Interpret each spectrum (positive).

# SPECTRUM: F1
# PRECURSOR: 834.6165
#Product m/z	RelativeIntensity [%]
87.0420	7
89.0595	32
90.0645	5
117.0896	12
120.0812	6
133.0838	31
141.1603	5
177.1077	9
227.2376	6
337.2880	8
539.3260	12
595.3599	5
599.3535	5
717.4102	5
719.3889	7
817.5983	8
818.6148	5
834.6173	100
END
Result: Best ion formula, uncertain: C41H88NO15+. This scan alone may not settle the call. tR 6.8 min.

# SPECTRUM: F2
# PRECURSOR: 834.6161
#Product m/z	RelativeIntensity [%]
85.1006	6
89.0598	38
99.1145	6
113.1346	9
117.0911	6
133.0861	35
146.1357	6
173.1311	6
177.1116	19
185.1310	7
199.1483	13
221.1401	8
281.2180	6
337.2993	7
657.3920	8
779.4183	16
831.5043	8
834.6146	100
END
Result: Best ion formula, uncertain: C41H88NO15+. tR 6.8 min.
Peak formulas, by exact mass: 834.6146 precursor | 221.1401 C13H19NO2+• | 199.1483 C15H19+ | 185.1310 C14H17+ | 177.1116 C8H17O4+ | 173.1311 C13H17+ | 133.0861 C6H13O3+ | 117.0911 C6H13O2+ | 89.0598 C4H9O2+ | 85.1006 C6H13+

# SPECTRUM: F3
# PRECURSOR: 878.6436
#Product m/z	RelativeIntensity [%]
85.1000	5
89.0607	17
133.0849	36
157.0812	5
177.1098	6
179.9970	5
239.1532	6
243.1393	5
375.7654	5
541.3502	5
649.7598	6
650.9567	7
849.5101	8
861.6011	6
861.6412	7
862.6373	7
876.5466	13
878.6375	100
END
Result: Best ion formula, uncertain: C43H92NO16+. This scan alone may not settle the call. tR 6.8 min.

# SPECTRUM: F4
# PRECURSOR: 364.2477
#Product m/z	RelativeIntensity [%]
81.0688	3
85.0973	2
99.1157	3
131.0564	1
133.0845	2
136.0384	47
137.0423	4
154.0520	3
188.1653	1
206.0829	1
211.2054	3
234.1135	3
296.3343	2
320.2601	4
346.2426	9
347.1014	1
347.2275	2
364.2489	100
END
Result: C21H34NO4+; most likely C21H33NO4 as [M+H]+. No structure assigned. tR 6.8 min.
Ranked candidates for C21H33NO4 [M+H]+: 2-hydroxy-5-(tetradecanoylamino)benzoic acid, CCCCCCCCCCCCCC(=O)Nc1ccc(O)c(C(=O)O)c1 0.15 | something else 0.85
Peak formulas, by exact mass: 364.2489 precursor | 234.1135 C13H16NO3+ (loss of C8H18O) | 211.2054 C14H27O+ (loss of C7H7NO3) | 136.0384 C7H6NO2+ | 99.1157 C7H15+ | 81.0688 C6H9+

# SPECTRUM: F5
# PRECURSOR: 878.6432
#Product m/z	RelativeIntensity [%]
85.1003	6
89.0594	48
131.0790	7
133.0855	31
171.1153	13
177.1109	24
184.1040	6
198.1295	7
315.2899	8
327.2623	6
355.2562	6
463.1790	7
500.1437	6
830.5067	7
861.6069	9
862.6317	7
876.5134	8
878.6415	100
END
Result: Best ion formula, uncertain: C43H92NO16+. This scan alone may not settle the call. tR 6.8 min.

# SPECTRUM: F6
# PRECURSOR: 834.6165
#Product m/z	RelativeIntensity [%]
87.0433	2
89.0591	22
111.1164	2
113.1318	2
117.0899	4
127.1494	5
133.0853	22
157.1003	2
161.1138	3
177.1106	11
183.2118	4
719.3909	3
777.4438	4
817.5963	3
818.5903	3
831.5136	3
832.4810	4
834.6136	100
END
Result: Best ion formula, uncertain: C41H88NO15+. tR 6.8 min.
Ranked candidates for C41H84O15 [M+NH4]+: CCCCCCCCCCCCCOCCOCCOCCOCCOCCOCCOCCOCCOCCOCCOCCOCCOCCOCCO 0.20 | something else 0.80
Peak formulas, by exact mass: 834.6136 precursor | 157.1003 C12H13+ | 133.0853 C6H13O3+ | 117.0899 C6H13O2+ | 113.1318 C8H17+ | 111.1164 C8H15+ | 89.0591 C4H9O2+ | 87.0433 C4H7O2+

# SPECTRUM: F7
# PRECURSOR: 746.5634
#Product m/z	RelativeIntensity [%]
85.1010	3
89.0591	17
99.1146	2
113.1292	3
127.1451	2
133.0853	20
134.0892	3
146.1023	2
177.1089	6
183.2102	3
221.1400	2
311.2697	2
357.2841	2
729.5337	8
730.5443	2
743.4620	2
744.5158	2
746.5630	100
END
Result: [M+NH4]+ of C37H76O13; a weak lead is CCCCCCCCCCCCCOCCOCCOCCOCCOCCOCCOCCOCCOCCOCCOCCOCCO or something close to it. Likely class: Organooxygen compounds. This scan alone may not settle the call. tR 6.8 min.
Ranked candidates for C37H76O13 [M+NH4]+: CCCCCCCCCCCCCOCCOCCOCCOCCOCCOCCOCCOCCOCCOCCOCCOCCO 0.36 | something else 0.64
Peak formulas, by exact mass: 746.5630 precursor | 729.5337 C37H77O13+ (loss of NH3) | 183.2102 C13H27+ | 133.0853 C6H13O3+ | 89.0591 C4H9O2+ | 85.1010 C6H13+

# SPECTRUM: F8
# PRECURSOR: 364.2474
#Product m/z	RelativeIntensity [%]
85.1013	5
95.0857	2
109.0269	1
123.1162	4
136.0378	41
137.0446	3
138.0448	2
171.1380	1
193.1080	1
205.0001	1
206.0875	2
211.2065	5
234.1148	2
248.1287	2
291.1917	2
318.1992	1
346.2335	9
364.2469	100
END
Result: Best ion formula, uncertain: C21H34NO4+. tR 6.8 min.

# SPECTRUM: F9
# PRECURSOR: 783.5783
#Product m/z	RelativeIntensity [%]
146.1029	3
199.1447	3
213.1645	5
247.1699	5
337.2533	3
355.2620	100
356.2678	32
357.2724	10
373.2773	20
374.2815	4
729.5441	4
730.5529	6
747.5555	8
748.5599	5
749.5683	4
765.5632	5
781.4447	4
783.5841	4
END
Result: [M+H]+ of C48H78O8; a weak lead is CC(CCC(=O)O)C1CCC2C3C(O)CC4CC(OC(=O)CCC(C)C5CCC6C7C(O)CC8CC(O)CCC8(C)C7CC(O)C56C)CCC4(C)C3CCC12C or something close to it. tR 6.8 min.
Ranked candidates for C48H78O8 [M+H]+: CC(CCC(=O)O)C1CCC2C3C(O)CC4CC(OC(=O)CCC(C)C5CCC6C7C(O)CC8CC(O)CCC8(C)C7CC(O)C56C)CCC4(C)C3CCC12C 0.42 | CC(CCC(=O)OC1CCC2(C)C(C1)CC(O)C1C2CC(O)C2(C)C(C(C)CCC(=O)O)CCC12)C1CCC2C3CCC4CC(O)CCC4(C)C3CC(O)C12C 0.12 | CC(CCC(=O)OC1CCC2(C)C(C1)CC(O)C1C2CC(O)C2(C)C(C(C)CCC(=O)O)CCC12)C1CCC2C3C(O)CC4CC(O)CCC4(C)C3CCC12C 0.07 | something else 0.39
Peak formulas, by exact mass: 783.5841 precursor | 765.5632 C48H77O7+ (loss of H2O) | 747.5555 C48H75O6+ (loss of 2 H2O) | 355.2620 C24H35O2+ | 247.1699 C16H23O2+ | 213.1645 C16H21+

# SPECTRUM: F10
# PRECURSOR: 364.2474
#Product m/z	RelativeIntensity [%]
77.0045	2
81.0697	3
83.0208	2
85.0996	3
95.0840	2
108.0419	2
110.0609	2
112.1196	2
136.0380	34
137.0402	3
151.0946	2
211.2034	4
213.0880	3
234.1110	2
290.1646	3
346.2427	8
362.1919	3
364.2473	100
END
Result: Best ion formula, uncertain: C21H34NO4+. tR 6.8 min.

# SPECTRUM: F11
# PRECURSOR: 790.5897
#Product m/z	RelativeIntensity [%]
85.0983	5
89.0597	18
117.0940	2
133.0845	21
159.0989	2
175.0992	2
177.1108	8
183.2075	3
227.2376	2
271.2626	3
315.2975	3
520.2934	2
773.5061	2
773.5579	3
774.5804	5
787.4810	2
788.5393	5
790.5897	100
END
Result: Best ion formula, uncertain: C39H84NO14+. tR 6.8 min.

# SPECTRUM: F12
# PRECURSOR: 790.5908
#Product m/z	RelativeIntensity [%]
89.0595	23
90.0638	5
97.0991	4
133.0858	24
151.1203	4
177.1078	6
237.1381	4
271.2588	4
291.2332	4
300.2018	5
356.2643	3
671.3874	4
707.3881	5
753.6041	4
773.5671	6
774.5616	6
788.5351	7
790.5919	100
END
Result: Ion formula C39H84NO14+; adduct and structure open. This scan alone may not settle the call. tR 6.8 min.

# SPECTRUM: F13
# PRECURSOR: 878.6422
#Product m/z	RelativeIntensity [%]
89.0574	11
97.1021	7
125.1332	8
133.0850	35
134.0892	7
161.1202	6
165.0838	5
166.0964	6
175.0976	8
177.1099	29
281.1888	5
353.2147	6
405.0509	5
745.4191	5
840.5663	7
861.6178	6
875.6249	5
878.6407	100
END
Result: Best ion formula, uncertain: C43H92NO16+. This scan alone may not settle the call. tR 6.8 min.

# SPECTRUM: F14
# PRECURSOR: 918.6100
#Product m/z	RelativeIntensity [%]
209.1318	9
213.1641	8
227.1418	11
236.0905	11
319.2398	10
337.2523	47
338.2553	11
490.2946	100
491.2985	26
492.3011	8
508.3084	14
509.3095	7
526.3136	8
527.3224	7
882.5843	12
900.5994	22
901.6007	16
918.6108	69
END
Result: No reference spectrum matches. Formula: undetermined. Neutral losses: H2O to 900.5994, 2 H2O to 882.5843. tR 6.8 min.

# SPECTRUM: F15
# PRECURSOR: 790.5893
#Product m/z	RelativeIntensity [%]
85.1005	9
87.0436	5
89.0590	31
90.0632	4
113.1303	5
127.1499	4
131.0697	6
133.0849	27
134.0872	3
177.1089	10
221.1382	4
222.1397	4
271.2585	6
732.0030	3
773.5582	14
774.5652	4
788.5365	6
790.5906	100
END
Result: C39H84NO14+; most likely C39H80O14 as [M+NH4]+. No structure assigned. tR 6.8 min.
Ranked candidates for C39H80O14 [M+NH4]+: CCCCCCCCCCCCCOCCOCCOCCOCCOCCOCCOCCOCCOCCOCCOCCOCCOCCO 0.37 | CC(C)CCCCCCCCCCOCCOCCOCCOCCOCCOCCOCCOCCOCCOCCOCCOCCOCCO 0.06 | something else 0.57
Peak formulas, by exact mass: 790.5906 precursor | 773.5582 C39H81O14+ (loss of NH3) | 222.1397 C17H18+• | 221.1382 C10H21O5+ | 133.0849 C6H13O3+ | 131.0697 C6H11O3+ | 89.0590 C4H9O2+ | 87.0436 C4H7O2+ | 85.1005 C6H13+

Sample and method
Species: Homo sapiens
Instrument: maXis impact HD
Study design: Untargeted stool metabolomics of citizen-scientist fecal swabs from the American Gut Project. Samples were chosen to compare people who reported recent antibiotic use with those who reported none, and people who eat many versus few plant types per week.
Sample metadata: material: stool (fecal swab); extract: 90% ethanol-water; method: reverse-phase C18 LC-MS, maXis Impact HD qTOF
Data set: American Gut Phase 1 - Metabolomics
Accession: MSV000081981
